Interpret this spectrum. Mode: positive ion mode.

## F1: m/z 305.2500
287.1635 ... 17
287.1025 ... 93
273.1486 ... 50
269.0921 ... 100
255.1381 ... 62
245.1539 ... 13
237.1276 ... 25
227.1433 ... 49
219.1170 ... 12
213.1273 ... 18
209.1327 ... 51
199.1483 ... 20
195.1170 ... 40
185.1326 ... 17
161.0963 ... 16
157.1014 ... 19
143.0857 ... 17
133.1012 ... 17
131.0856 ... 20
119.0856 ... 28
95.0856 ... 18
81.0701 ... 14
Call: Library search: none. Formula: undetermined. Low-mass fragments fit 95.0856 C7H11+, 81.0701 C6H9+. tR 7.5 min.

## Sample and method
Source given for the study: environmental samples
MS platform: Q Exactive
Study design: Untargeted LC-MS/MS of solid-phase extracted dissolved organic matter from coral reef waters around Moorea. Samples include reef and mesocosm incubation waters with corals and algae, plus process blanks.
Extract: solid-phase extraction (PPL)
Setting: coral reef, Moorea
Material: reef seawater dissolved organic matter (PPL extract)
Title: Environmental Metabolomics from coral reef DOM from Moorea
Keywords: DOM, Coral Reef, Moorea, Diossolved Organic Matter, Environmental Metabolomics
